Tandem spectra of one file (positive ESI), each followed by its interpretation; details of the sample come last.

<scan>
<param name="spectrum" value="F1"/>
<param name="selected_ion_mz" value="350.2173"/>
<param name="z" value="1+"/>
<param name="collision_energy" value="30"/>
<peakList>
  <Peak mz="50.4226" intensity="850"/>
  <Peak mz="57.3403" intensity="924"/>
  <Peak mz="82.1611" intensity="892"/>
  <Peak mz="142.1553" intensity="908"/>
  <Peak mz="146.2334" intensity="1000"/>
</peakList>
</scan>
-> Ion formula probably C16H32NO7+. Another ion of the same compound would help confirm this. Some main peaks are unassigned, so the spectrum may be mixed. Observed at 19.7 min.

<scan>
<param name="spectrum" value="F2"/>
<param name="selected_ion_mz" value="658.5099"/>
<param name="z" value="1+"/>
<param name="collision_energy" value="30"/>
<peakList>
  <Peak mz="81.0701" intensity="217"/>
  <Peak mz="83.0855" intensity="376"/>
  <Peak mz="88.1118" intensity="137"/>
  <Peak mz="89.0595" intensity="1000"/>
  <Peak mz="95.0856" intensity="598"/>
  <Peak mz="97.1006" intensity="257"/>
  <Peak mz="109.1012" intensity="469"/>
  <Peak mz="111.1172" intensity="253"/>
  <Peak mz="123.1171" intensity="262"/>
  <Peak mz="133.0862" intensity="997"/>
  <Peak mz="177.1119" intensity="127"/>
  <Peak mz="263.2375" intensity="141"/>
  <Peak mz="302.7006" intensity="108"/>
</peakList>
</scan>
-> Ion C33H72NO11+, likely [M+NH4]+ of C33H68O11; structure open. Likely class: Organooxygen compounds. Estimated probability 0.76. Observed at 19.7 min.
Annotated peaks: 177.1119: C8H17O4+ | 133.0862: C6H13O3+ | 123.1171: C9H15+ | 111.1172: C8H15+ | 109.1012: C8H13+ | 97.1006: C7H13+ | 95.0856: C7H11+ | 89.0595: C4H9O2+ | 83.0855: C6H11+ | 81.0701: C6H9+
Chance of each structure for C33H68O11 [M+NH4]+: 15% C13-Alcohol-10-ethoxylate, CCCCCCCCCCCCCOCCOCCOCCOCCOCCOCCOCCOCCOCCOCCO | 85% something else

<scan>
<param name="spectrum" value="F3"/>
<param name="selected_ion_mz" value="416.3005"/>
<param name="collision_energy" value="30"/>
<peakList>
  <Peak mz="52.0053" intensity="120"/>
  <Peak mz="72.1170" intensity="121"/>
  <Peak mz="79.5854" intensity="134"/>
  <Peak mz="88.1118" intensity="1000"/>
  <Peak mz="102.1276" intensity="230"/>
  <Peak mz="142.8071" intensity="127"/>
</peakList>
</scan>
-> Ion formula probably C22H42NO6+. A better scan would help confirm this. Estimated probability 0.79. The spectrum may be mixed. Observed at 19.7 min.
Annotated peaks: 102.1276: C6H16N+ | 88.1118: C5H14N+

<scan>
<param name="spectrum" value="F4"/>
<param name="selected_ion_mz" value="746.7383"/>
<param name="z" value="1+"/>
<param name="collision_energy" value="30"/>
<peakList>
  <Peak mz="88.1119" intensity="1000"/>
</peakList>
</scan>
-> Ion formula probably C49H96NO3+. A better scan would help confirm this. Estimated probability 0.74. Observed at 19.7 min.
Annotated peaks: 88.1119: C5H14N+

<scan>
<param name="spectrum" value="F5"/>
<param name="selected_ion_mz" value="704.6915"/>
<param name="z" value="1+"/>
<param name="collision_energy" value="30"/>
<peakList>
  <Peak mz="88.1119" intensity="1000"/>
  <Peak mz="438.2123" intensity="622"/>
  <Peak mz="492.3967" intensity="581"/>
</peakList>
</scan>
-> Ion formula probably C46H90NO3+. A better scan would help confirm this. Observed at 19.7 min.

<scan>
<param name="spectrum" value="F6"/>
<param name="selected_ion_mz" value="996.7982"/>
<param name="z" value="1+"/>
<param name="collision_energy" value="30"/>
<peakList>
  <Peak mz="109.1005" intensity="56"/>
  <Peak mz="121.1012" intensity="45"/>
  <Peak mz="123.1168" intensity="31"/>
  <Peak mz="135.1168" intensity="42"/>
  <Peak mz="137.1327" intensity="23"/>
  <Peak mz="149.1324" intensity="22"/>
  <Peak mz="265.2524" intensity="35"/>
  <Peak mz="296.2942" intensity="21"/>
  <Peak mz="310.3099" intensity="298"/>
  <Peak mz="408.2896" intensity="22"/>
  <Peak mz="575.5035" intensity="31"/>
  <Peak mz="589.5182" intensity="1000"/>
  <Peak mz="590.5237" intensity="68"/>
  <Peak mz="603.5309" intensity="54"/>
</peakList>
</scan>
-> Tentatively CCCCCC=CCC=CCCCCCCCC(=O)OC(COC(=O)CCCCCCCCCCCCCCCC)COP(=O)(O)OCCNC(=O)CCCCCCCCCCCCCCCCC or a related isomer (C58H110NO9P, [M+H]+). Likely class: Glycerophospholipids. Estimated probability 0.53. Observed at 19.7 min.
Annotated peaks: 589.5182: C38H69O4+ | 310.3099: C20H40NO+ | 135.1168: C10H15+ | 121.1012: C9H13+ | 109.1005: C8H13+
Chance of each structure for C58H110NO9P [M+H]+: 19% CCCCCC=CCC=CCCCCCCCC(=O)OC(COC(=O)CCCCCCCCCCCCCCCC)COP(=O)(O)OCCNC(=O)CCCCCCCCCCCCCCCCC | 13% CCCCCC=CCC=CCCCCCCCC(=O)OCC(COP(=O)(O)OCCNC(=O)CCCCCCCCCCCCCCCCC)OC(=O)CCCCCCCCCCCCCCCC | 68% something else

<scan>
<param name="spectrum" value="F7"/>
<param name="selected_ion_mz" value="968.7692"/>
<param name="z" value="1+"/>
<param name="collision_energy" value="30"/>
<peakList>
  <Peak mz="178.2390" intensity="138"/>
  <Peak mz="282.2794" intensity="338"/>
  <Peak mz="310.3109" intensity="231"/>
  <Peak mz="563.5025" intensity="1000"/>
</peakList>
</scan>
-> Ion formula probably C63H102NO6+. A better scan would help confirm this. Estimated probability 0.88. Observed at 19.7 min.
Annotated peaks: 563.5025: C36H67O4+ | 282.2794: C18H36NO+

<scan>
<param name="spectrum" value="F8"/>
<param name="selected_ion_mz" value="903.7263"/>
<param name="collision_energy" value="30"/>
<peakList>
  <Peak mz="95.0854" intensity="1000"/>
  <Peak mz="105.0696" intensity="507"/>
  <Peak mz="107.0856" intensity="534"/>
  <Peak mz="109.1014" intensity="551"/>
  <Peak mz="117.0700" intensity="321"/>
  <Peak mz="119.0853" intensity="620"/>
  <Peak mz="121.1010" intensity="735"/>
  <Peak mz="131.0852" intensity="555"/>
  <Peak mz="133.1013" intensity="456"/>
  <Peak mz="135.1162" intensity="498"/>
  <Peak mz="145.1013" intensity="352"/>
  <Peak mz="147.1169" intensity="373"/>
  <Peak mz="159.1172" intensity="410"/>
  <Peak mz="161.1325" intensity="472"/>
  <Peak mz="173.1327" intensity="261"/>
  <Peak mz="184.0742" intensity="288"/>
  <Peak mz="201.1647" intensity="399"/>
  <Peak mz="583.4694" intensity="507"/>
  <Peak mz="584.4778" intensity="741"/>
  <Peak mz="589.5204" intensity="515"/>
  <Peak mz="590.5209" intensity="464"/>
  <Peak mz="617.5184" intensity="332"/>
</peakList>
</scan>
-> Ion formula C58H96NO6+; adduct and structure open. The selected precursor is its M+1 isotope peak. Estimated probability 0.95. Observed at 19.7 min.

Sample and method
Species: Caenorhabditis elegans
MS platform: Thermo Orbitrap ID-X Tribrid
Time: day 1 adult
Genotype: wild type
Material: whole worms (day 1 adults)
Medium: NGM plates with OP50, 51 mM NaCl
Method: positive mode lipidomics, C18
Run details: sample source: C.Elegans tissue
Data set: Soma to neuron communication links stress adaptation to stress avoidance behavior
